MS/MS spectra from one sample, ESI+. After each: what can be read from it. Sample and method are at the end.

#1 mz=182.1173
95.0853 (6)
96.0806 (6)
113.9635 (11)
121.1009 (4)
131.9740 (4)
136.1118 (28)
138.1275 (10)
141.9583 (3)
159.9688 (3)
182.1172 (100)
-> Neutral losses: CO2 to 138.1275, CH2O2 to 136.1118. Fragments: 138.1275 C9H16N+, 136.1118 C9H14N+. Ion C10H16NO2+, likely [M+H]+ of C10H15NO2; structure open. (p = 0.83). Retention time: 38 s.

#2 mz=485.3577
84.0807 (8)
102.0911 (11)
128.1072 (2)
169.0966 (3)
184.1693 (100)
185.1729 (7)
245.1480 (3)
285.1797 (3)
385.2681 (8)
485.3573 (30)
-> Main product ions: 184.1693 C11H22NO+, 102.0911 C5H12NO+. Best ion formula, uncertain: C26H49N2O6+. (p = 0.50). Retention time: 41 s.
Chance of each structure for C26H48N2O6 [M+H]+: 16% CC1(C)CC(O)CC(C)(C)N1CCOC(=O)CCC(=O)OCCN1C(C)(C)CC(O)CC1(C)C (in silico); 84% something else

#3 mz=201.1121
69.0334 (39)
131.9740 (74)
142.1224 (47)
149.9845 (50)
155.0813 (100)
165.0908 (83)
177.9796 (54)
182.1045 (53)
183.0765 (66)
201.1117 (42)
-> Neutral losses: 2 H2O to 165.0908. Ion C10H17O4+, likely [M+H]+ of C10H16O4; structure open. Much of the strong signal is not assigned to this ion. Retention time: 42 s.

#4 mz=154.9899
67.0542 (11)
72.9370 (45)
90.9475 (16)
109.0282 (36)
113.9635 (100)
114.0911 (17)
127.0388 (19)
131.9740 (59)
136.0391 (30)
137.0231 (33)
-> Probably not a sample metabolite as such: iron adduct ion, FeC4H7N2O+. (p = 0.94). Retention time: 43 s.

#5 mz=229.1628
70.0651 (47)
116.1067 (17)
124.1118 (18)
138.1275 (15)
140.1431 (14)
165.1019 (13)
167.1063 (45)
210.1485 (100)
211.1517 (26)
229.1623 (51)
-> Low-mass fragments fit 116.1067 C6H14NO+. No formula scored well. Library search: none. Retention time: 44 s.

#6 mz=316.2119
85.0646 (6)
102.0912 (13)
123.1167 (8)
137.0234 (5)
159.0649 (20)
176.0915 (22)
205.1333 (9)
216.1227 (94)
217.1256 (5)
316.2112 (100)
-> Assigned ions: 216.1227 C10H18NO4+, 176.0915 C7H14NO4+, 159.0649 C7H11O4+, 123.1167 C9H15+, 102.0912 C5H12NO+, 85.0646 C5H9O+. [M+H]+ of C16H29NO5; best candidate, uncertain: COC(=O)CCC(=O)OCCN1C(C)(C)CC(O)CC1(C)C. (p = 0.63). Retention time: 45 s.
Chance of each structure for C16H29NO5 [M+H]+: 63% COC(=O)CCC(=O)OCCN1C(C)(C)CC(O)CC1(C)C; 6% C=C(CC(=O)OC)OOCCN1C(C)(C)CC(O)CC1(C)C; 3% COC(=O)CCC(=O)OCCN1C(C)(C)CCC(O)C1(C)C; 28% something else

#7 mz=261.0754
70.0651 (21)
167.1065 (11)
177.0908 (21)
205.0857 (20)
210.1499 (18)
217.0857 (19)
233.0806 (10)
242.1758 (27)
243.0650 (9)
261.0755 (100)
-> Neutral losses: H2O to 243.0650, CO to 233.0806, CO2 to 217.0857. Low-mass fragments fit 70.0651 C4H8N+. Often a marker: 70.0651 (proline immonium); isomers are possible. No formula scored well. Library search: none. Retention time: 46 s.

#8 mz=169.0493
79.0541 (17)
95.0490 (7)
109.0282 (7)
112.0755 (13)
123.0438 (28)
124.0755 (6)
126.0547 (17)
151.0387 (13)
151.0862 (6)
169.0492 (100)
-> Neutral losses: H2O to 151.0387, CH2O2 to 123.0438, C2H4O2 to 109.0282, C2H2O3 to 95.0490. Ion C8H9O4+, likely [M+H]+ of C8H8O4; structure open. A better scan would help confirm this. (p = 0.74). Retention time: 46 s.
Chance of each structure for C8H8O4 [M+H]+: 24% Norcantharidin, O=C1OC(=O)C2C3CCC(O3)C12; 3% 5,9-dioxatricyclo[4.4.0.02,8]decane-4,10-dione, O=C1CC2C3CC(O1)C2C(=O)O3; 3% 5-acetyl-4-hydroxy-6-methylpyran-2-one, CC(=O)c1c(O)cc(=O)oc1C; 70% something else

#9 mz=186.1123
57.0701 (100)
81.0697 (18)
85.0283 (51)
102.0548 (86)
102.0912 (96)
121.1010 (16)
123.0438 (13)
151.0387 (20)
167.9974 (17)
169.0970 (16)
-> Neutral losses: C5H7NO3 to 57.0701. Assigned ions: 102.0912 C5H12NO+, 102.0548 C4H8NO2+, 57.0701 C4H9+. Ion C9H16NO3+, likely [M+H]+ of C9H15NO3; structure open. (p = 0.80). Retention time: 46 s.
Chance of each structure for C9H15NO3 [M+H]+: 7% CC(=O)CC(=O)NC(=O)CC(C)C (in silico); 6% 2-methyl-N-(3-oxobutanoyl)butanamide, CCC(C)C(=O)NC(=O)CC(C)=O; 4% N-(3-oxobutanoyl)pentanamide, CCCCC(=O)NC(=O)CC(C)=O; 83% something else

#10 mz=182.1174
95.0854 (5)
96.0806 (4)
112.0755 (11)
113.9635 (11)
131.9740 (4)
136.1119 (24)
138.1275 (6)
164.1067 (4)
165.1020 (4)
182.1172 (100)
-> Neutral losses: H2O to 164.1067, CO2 to 138.1275, CH2O2 to 136.1119. Peaks explained: 136.1119 C9H14N+, 112.0755 C6H10NO+. Ion C10H16NO2+, likely [M+H]+ of C10H15NO2; structure open. (p = 0.83). Retention time: 48 s.

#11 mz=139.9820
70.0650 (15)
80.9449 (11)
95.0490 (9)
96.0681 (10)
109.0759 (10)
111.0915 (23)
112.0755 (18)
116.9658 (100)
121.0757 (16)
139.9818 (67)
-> No formula scored well. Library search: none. Retention time: 49 s.

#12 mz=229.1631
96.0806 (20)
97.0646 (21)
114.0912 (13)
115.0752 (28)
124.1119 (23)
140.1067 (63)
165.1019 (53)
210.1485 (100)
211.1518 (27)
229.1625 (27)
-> Low-mass fragments fit 97.0646 C6H9O+. No formula scored well. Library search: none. Retention time: 55 s.

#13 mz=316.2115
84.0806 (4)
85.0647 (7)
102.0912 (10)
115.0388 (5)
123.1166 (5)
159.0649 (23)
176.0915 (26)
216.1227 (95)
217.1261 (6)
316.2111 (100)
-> Fragments: 216.1227 C10H18NO4+, 176.0915 C7H14NO4+, 159.0649 C7H11O4+, 102.0912 C5H12NO+. [M+H]+ of C16H29NO5; best candidate, uncertain: COC(=O)CCC(=O)OCCN1C(C)(C)CC(O)CC1(C)C. (p = 0.65). Retention time: 55 s.
Chance of each structure for C16H29NO5 [M+H]+: 65% COC(=O)CCC(=O)OCCN1C(C)(C)CC(O)CC1(C)C; 6% C=C(CC(=O)OC)OOCCN1C(C)(C)CC(O)CC1(C)C; 3% COC(=O)CCC(=O)OCCN1C(C)(C)CCC(O)C1(C)C; 26% something else

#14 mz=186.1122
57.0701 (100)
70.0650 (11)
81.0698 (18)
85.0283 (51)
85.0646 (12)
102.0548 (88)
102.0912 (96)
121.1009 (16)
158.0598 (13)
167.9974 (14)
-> Neutral losses: C5H7NO3 to 57.0701. Fragments: 102.0912 C5H12NO+, 102.0548 C4H8NO2+, 85.0283 C4H5O2+, 57.0701 C4H9+. Ion C9H16NO3+, likely [M+H]+ of C9H15NO3; structure open. (p = 0.81). Retention time: 57 s.
Chance of each structure for C9H15NO3 [M+H]+: 7% CC(=O)CC(=O)NC(=O)CC(C)C (in silico); 6% 2-methyl-N-(3-oxobutanoyl)butanamide, CCC(C)C(=O)NC(=O)CC(C)=O; 4% N-(3-oxobutanoyl)pentanamide, CCCCC(=O)NC(=O)CC(C)=O; 83% something else

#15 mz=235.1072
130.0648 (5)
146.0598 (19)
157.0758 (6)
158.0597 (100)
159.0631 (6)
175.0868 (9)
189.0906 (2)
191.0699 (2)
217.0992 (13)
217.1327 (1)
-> Assigned ions: 158.0597 C10H8NO+, 146.0598 C9H8NO+. [M+H]+ of C12H14N2O3; best candidate, uncertain: Bacilsubteramide A, CC(=O)NCCC1(O)C(=O)Nc2ccccc21. Class: Indoles and derivatives. (p = 0.68). Retention time: 58 s.
Chance of each structure for C12H14N2O3 [M+H]+: 68% Bacilsubteramide A, CC(=O)NCCC1(O)C(=O)Nc2ccccc21; 32% something else

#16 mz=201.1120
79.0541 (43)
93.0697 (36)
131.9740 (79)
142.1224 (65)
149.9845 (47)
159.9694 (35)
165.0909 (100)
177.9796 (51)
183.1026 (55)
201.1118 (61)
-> Neutral losses: H2O to 183.1026, 2 H2O to 165.0909. The ion is C10H17O4+. A better scan would help confirm this. Retention time: 58 s.

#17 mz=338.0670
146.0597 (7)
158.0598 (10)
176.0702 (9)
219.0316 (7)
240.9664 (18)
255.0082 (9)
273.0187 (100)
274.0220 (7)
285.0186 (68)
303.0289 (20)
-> Neutral losses: H2O + NH3 to 303.0289. Fragment formulas: 303.0289 C12H13Cl2N2O3+, 285.0186 C12H11Cl2N2O2+, 273.0187 C11H11Cl2N2O2+, 158.0598 C10H8NO+. Ion C12H18Cl2N3O4+, likely [M+NH4]+ of C12H14Cl2N2O4; structure open. Class: Benzene and substituted derivatives. (p = 0.86). Retention time: 60 s.
Chance of each structure for C12H14Cl2N2O4 [M+NH4]+: 18% NC(=O)c1ccc(C(O)C(CO)NC(=O)C(Cl)Cl)cc1; 12% O=CNc1ccc(C(O)C(CO)NC(=O)C(Cl)Cl)cc1 (in silico); 70% something else

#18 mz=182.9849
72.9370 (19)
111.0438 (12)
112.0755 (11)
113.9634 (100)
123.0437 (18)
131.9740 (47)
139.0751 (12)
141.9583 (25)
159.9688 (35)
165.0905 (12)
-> Probably not a sample metabolite as such: iron adduct ion, FeC5H7N2O2+. A better scan would help confirm this. (p = 0.92). Retention time: 62 s.

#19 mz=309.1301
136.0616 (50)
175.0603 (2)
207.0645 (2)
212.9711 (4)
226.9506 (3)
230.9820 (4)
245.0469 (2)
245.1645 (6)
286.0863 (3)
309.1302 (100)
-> Best ion formula, uncertain: C14H22NaO6+. Another ion of the same compound would help confirm this. Retention time: 64 s.

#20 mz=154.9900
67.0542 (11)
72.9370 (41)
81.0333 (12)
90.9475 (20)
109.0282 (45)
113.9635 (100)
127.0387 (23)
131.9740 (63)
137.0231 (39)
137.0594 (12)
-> Probably not a sample metabolite as such: iron adduct ion, FeC4H7N2O+. (p = 0.93). Retention time: 64 s.

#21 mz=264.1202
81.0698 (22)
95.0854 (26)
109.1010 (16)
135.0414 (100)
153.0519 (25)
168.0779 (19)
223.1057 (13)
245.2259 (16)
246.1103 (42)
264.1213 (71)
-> Neutral losses: H2O to 246.1103. Ion C12H19NNaO4+, likely [M+Na]+ of C12H19NO4; structure open. (p = 0.78). Retention time: 64 s.

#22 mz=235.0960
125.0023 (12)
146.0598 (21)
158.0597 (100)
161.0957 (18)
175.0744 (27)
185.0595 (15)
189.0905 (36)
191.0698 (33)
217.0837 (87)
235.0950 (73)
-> Neutral losses: CH2O2 to 189.0905, C2H4O2 to 175.0744, C2H2O3 to 161.0957. Assigned ions: 191.0698 C11H11O3+, 189.0905 C12H13O2+, 175.0744 C11H11O2+. Ion C13H15O4+, likely [M+H]+ of C13H14O4; structure open. Retention time: 66 s.

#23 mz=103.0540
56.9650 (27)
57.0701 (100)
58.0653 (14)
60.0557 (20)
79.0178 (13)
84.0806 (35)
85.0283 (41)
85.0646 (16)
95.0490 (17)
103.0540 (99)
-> No formula scored well. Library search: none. Retention time: 67 s.

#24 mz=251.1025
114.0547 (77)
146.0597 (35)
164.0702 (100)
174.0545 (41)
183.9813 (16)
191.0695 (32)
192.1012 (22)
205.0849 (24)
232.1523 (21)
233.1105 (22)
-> Ion C12H15N2O4+, likely [M+H]+ of C12H14N2O4; structure open. (p = 0.82). Retention time: 74 s.
Chance of each structure for C12H14N2O4 [M+H]+: 13% CC(=O)NCCC(=O)c1cc(O)ccc1NC=O (in silico); 87% something else

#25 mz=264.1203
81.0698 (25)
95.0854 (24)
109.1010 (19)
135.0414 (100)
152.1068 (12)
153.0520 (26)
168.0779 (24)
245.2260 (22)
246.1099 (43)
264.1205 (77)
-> Neutral losses: H2O to 246.1099. Ion C12H19NNaO4+, likely [M+Na]+ of C12H19NO4; structure open. (p = 0.77). Retention time: 74 s.

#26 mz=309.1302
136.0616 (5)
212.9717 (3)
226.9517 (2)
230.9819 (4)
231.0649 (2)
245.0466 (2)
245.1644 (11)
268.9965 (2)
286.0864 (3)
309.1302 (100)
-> Best ion formula, uncertain: C14H22NaO6+. A better scan would help confirm this. Retention time: 75 s.

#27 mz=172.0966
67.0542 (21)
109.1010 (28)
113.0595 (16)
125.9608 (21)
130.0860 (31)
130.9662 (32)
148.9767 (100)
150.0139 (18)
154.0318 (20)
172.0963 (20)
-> Neutral losses: C2H2O to 130.0860. Best ion formula, uncertain: C8H14NO3+. Much of the strong signal is not assigned to this ion. Retention time: 75 s.

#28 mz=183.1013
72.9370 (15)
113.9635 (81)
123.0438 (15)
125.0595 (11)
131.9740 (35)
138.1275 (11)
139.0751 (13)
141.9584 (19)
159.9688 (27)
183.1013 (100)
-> Ion C10H15O3+, likely [M+H]+ of C10H14O3; structure open. Much of the strong signal is not assigned to this ion. Retention time: 75 s.

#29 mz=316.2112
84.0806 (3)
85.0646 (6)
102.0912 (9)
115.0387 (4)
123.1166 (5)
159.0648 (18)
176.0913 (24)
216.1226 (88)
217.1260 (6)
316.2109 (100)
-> [M+H]+ of C16H29NO5; best candidate, uncertain: COC(=O)CCC(=O)OCCN1C(C)(C)CC(O)CC1(C)C. (p = 0.66). Retention time: 76 s.
Chance of each structure for C16H29NO5 [M+H]+: 66% COC(=O)CCC(=O)OCCN1C(C)(C)CC(O)CC1(C)C; 6% C=C(CC(=O)OC)OOCCN1C(C)(C)CC(O)CC1(C)C; 3% COC(=O)CCC(=O)OCCN1C(C)(C)CCC(O)C1(C)C; 25% something else

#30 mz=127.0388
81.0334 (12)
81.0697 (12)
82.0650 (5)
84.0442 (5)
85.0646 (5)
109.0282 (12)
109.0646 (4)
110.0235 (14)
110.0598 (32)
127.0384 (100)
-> Neutral losses: H2O to 109.0282, CH2O2 to 81.0334. The ion is C6H7O3+. Retention time: 76 s.

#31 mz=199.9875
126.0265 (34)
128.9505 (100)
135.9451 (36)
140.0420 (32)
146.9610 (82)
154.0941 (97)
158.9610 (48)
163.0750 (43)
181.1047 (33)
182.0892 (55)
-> Probably not a sample metabolite as such: iron adduct ion, FeC5H8N2O3+. A better scan would help confirm this. (p = 0.92). Retention time: 77 s.

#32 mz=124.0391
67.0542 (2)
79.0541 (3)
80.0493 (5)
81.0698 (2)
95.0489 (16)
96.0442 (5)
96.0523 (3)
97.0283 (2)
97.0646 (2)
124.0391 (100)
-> Neutral losses: HCN to 97.0283, CO to 96.0442, CO2 to 80.0493. The ion is C6H6NO2+. A better scan would help confirm this. Retention time: 77 s.

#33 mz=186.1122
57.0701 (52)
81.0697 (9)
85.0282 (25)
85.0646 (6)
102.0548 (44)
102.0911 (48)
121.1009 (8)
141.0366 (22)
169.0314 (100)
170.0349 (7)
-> Neutral losses: C5H7NO3 to 57.0701. Fragment formulas: 102.0911 C5H12NO+, 102.0548 C4H8NO2+, 57.0701 C4H9+. Ion C9H16NO3+, likely [M+H]+ of C9H15NO3; structure open. (p = 0.78). Retention time: 79 s.
Chance of each structure for C9H15NO3 [M+H]+: 7% CC(=O)CC(=O)NC(=O)CC(C)C (in silico); 6% 2-methyl-N-(3-oxobutanoyl)butanamide, CCC(C)C(=O)NC(=O)CC(C)=O; 4% N-(3-oxobutanoyl)pentanamide, CCCCC(=O)NC(=O)CC(C)=O; 83% something else

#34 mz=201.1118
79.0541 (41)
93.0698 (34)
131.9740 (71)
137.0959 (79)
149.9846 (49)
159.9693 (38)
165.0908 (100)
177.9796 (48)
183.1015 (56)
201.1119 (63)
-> Neutral losses: H2O to 183.1015, 2 H2O to 165.0908, CH2O2 + H2O to 137.0959. Assigned ions: 183.1015 C10H15O3+, 165.0908 C10H13O2+, 137.0959 C9H13O+, 93.0698 C7H9+, 79.0541 C6H7+. Ion C10H17O4+, likely [M+H]+ of C10H16O4; structure open. (p = 0.87). Retention time: 80 s.

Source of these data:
Sample origin: Alternaria
Mass spectrometer: Q Exactive
Run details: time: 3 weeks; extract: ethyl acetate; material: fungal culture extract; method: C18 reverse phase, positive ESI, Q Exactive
Project: Chemical and Genetic Fungal Diversity
